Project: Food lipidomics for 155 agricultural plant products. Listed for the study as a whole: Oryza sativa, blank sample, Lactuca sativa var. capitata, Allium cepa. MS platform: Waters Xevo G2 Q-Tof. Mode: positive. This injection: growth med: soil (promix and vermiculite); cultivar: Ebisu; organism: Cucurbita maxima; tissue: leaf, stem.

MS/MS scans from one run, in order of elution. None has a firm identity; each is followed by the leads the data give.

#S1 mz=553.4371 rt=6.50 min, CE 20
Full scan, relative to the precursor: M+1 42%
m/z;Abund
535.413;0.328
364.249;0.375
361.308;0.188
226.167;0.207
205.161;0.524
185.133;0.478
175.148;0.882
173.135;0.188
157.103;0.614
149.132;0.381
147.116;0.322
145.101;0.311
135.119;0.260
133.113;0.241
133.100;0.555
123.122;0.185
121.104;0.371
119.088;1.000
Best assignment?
Tentative composition C40H57O+. This scan alone may not settle the call. Much of the strong signal is not assigned to this ion.

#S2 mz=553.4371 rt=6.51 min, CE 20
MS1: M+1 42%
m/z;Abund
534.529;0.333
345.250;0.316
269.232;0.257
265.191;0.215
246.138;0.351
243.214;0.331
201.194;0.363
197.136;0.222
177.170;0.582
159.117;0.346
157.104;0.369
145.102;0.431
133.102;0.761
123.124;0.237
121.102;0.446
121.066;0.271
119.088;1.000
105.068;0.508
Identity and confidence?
Tentative composition C40H57O+. This scan alone may not settle the call. Much of the strong signal is not assigned to this ion.

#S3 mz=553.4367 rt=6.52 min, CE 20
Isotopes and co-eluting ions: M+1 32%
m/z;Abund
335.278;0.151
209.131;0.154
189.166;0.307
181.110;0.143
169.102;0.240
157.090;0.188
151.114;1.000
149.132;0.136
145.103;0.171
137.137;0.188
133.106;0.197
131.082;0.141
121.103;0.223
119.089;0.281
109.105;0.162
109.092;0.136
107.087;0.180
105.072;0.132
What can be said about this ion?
Tentative composition C40H57O+. This scan alone may not settle the call. Much of the strong signal is not assigned to this ion.

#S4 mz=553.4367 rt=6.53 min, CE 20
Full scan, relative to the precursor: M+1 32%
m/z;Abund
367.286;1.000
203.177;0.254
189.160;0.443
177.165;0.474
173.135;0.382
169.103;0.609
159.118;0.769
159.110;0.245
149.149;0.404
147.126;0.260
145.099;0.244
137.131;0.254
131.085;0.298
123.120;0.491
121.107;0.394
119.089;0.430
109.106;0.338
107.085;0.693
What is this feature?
Tentative composition C40H57O+. This scan alone may not settle the call. Much of the strong signal is not assigned to this ion.

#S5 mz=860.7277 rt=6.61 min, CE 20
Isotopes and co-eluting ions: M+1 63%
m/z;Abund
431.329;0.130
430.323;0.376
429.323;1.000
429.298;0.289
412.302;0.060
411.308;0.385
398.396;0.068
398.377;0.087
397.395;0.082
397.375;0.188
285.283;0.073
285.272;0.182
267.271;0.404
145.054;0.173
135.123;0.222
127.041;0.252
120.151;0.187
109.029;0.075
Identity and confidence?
Tentative composition C53H98NO7+. Confidence 0.78.
Assigned peaks: 429.323 C24H45O6+ | 429.298 C27H41O4+ | 398.396 C25H52NO2+ | 109.029 C6H5O2+

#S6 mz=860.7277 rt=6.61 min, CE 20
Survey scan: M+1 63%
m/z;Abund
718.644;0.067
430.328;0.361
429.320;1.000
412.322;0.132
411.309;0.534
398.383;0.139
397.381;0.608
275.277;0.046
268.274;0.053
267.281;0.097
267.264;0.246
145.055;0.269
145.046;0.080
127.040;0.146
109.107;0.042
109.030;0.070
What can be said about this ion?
[M+NH4]+ of C53H94O7; probably CCCCCCCCCCCCCCCCCC(=O)OCC1OC(OC2CCC3(C)C(=CCC4C3CCC3(C)C(C(C)CCC(CC)C(C)C)CCC43)C2)C(O)C(O)C1O or a near isomer. Confidence 0.75.
Assigned peaks: 429.320 C24H45O6+ | 412.322 C27H42NO2+ | 397.381 C29H49+ | 127.040 C6H7O3+ | 109.030 C6H5O2+
Structure candidates for C53H94O7 [M+NH4]+, most likely first: 43% CCCCCCCCCCCCCCCCCC(=O)OCC1OC(OC2CCC3(C)C(=CCC4C3CCC3(C)C(C(C)CCC(CC)C(C)C)CCC43)C2)C(O)C(O)C1O | 57% not listed

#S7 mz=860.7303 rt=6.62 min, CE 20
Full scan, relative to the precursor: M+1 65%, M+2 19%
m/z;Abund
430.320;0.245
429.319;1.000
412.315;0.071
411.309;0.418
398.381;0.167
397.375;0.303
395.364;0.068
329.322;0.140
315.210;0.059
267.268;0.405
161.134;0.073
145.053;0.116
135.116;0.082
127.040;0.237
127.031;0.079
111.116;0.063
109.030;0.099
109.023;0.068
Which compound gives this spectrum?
[M+NH4]+ of C53H94O7; probably CCCCCCCCCCCCCCCCCC(=O)OCC1OC(OC2CCC3(C)C(=CCC4C3CCC3(C)C(C(C)CCC(CC)C(C)C)CCC43)C2)C(O)C(O)C1O or a near isomer. Class: Steroids and steroid derivatives. Confidence 0.75.
Assigned peaks: 398.381 C28H48N+ | 395.364 C29H47+ | 329.322 C24H41+ | 315.210 C24H27+ | 267.268 C18H35O+ | 161.134 C12H17+ | 135.116 C10H15+ | 127.040 C6H7O3+ | 111.116 C8H15+
Structure candidates for C53H94O7 [M+NH4]+, most likely first: 43% CCCCCCCCCCCCCCCCCC(=O)OCC1OC(OC2CCC3(C)C(=CCC4C3CCC3(C)C(C(C)CCC(CC)C(C)C)CCC43)C2)C(O)C(O)C1O | 57% not listed

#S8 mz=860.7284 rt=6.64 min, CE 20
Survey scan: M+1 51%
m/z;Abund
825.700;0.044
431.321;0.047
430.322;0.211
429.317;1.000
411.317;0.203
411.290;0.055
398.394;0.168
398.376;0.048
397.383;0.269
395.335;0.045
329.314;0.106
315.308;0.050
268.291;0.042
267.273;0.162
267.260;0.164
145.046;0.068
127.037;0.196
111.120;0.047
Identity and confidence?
Tentative composition C53H98NO7+. Class: Steroids and steroid derivatives. Confidence 0.75.
Assigned peaks: 825.700 C53H93O6+ | 411.290 C27H39O3+ | 398.376 C28H48N+ | 397.383 C29H49+ | 395.335 C28H43O+ | 315.308 C23H39+

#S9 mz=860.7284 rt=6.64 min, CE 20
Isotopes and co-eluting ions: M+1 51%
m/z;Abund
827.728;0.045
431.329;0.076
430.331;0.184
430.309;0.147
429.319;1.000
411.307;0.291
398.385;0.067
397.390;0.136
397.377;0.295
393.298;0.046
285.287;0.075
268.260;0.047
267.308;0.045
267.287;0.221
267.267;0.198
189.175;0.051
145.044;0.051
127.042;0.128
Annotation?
[M+NH4]+ of C53H94O7; a weak lead is CCCCCCCCCCCCCCCCCC(=O)OCC1OC(OC2CCC3(C)C(=CCC4C3CCC3(C)C(C(C)CCC(CC)C(C)C)CCC43)C2)C(O)C(O)C1O or something close to it. Confidence 0.58.
Assigned peaks: 431.329 C31H43O+ | 430.331 C27H44NO3+ | 430.309 C30H40NO+ | 393.298 C24H41O4+ | 267.267 C18H35O+
Structure candidates for C53H94O7 [M+NH4]+, most likely first: 19% CCCCCCCCCCCCCCCCCC(=O)OCC1OC(OC2CCC3(C)C(=CCC4C3CCC3(C)C(C(C)CCC(CC)C(C)C)CCC43)C2)C(O)C(O)C1O | 81% not listed

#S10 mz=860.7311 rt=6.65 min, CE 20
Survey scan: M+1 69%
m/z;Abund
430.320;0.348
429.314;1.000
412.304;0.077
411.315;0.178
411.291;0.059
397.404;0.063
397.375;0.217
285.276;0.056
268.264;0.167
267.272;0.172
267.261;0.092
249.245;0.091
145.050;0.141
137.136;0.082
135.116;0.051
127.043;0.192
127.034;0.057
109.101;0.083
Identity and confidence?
Tentative composition C53H98NO7+. Confidence 0.73.
Assigned peaks: 429.314 C31H41O+ | 411.291 C27H39O3+ | 397.404 C26H53O2+ | 268.264 C17H34NO+ | 145.050 C6H9O4+ | 135.116 C10H15+ | 109.101 C8H13+

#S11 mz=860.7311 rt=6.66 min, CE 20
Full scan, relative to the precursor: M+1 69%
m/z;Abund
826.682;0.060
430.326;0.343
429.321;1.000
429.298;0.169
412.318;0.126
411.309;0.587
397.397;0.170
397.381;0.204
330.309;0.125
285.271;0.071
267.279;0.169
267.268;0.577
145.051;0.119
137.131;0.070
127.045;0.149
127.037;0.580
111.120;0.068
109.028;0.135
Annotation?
Ion C53H98NO7+, likely [M+NH4]+ of C53H94O7; structure open. Class: Steroids and steroid derivatives. Confidence 0.72.
Assigned peaks: 429.321 C24H45O6+ | 429.298 C27H41O4+ | 397.381 C29H49+ | 267.268 C18H35O+ | 145.051 C6H9O4+ | 109.028 C6H5O2+

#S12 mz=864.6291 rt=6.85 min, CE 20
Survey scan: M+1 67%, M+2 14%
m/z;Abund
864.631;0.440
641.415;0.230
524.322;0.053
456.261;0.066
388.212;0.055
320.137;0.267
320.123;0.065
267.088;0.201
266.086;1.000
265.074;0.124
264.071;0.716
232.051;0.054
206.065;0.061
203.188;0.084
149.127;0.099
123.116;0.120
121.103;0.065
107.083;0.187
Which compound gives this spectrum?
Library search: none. No formula scored well. By mass alone: 149.127 C6H17N2O2+.

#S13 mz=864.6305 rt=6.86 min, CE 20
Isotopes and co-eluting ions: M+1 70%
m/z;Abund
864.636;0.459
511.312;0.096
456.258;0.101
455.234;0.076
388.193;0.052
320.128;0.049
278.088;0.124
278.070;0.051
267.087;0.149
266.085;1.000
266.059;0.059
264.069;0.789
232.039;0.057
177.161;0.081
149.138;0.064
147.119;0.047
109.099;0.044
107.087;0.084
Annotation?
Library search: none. No formula scored well. By mass alone: 149.138 C5H17N4O+, 107.087 C8H11+.

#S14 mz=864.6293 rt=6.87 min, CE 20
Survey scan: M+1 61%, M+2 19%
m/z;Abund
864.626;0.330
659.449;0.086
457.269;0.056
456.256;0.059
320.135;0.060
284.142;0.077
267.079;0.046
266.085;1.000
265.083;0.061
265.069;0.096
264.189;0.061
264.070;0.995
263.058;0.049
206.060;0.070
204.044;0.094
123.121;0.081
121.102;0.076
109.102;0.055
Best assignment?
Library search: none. No formula scored well. By mass alone: 109.102 C8H13+.

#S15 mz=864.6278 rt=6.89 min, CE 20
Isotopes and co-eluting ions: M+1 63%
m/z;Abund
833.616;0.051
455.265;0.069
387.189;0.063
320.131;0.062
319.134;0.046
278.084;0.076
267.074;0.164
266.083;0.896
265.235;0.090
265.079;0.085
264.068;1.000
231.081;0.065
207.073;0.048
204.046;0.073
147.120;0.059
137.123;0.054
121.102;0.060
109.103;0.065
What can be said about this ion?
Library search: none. No formula scored well. By mass alone: 109.103 C8H13+.

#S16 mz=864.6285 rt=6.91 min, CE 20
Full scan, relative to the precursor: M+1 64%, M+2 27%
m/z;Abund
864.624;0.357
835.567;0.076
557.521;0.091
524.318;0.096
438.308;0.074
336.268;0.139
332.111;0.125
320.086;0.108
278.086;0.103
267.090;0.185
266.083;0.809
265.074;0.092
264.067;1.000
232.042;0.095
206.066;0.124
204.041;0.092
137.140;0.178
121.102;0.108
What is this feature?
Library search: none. No formula scored well.

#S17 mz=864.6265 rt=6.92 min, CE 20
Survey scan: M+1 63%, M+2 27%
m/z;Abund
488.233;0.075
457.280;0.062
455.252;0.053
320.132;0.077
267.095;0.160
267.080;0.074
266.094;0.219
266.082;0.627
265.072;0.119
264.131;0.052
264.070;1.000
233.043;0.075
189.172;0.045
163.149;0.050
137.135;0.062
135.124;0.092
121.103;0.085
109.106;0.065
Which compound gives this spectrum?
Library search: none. No formula scored well. By mass alone: 163.149 C12H19+.

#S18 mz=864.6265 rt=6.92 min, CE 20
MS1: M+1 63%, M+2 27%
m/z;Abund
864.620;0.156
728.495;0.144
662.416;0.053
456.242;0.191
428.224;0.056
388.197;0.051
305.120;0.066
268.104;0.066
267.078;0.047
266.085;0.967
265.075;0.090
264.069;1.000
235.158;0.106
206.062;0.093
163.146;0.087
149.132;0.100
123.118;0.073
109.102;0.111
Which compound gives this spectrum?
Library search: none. No formula scored well. By mass alone: 123.118 C9H15+, 109.102 C8H13+.

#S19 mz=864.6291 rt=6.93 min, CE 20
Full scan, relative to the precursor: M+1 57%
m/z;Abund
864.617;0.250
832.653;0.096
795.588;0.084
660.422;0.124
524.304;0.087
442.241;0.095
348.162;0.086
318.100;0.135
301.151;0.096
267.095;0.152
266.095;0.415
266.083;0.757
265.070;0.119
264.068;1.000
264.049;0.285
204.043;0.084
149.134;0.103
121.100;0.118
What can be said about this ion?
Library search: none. No formula scored well. By mass alone: 149.134 C11H17+.

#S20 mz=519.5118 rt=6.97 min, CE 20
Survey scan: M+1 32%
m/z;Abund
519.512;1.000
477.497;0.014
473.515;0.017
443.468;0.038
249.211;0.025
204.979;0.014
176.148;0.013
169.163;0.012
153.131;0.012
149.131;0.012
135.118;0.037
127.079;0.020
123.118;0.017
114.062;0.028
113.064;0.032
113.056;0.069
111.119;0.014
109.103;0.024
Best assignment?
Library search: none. No formula scored well. By mass alone: 135.118 C10H15+, 123.118 C9H15+.

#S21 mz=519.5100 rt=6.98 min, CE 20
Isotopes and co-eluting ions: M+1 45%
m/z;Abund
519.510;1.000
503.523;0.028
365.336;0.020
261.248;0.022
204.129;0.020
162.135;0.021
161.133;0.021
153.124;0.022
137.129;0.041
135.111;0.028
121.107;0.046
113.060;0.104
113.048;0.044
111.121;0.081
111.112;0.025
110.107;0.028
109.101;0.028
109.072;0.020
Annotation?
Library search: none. No formula scored well. By mass alone: 161.133 C12H17+.

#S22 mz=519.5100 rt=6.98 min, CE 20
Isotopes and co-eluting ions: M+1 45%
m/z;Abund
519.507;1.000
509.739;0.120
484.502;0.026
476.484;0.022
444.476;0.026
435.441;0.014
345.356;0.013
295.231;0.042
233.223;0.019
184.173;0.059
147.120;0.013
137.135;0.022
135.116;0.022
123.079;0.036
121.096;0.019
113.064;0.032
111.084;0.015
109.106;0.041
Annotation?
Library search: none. No formula scored well. Precursor loses C2H5NO2 to 444.476.

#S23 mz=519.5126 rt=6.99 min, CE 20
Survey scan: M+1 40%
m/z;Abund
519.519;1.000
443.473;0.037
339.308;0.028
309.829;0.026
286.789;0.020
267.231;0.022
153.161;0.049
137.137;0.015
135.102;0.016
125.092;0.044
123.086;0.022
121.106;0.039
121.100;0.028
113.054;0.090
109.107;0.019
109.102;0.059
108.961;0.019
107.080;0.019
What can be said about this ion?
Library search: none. No formula scored well. By mass alone: 109.102 C8H13+, 107.080 C3H11N2O2+.

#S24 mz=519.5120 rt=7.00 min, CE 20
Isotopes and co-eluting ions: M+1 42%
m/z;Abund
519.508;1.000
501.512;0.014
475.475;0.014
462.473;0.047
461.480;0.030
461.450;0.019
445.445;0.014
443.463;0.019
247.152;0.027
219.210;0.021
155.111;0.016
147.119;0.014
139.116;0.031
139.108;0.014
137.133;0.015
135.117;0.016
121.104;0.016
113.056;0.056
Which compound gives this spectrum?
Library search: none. No formula scored well. By mass alone: 137.133 C10H17+, 135.117 C10H15+.

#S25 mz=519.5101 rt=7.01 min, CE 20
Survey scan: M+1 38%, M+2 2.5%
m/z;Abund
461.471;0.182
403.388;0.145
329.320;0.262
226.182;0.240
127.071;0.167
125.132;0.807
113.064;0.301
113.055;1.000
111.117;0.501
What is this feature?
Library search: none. No formula scored well. By mass alone: 125.132 C9H17+, 111.117 C8H15+.
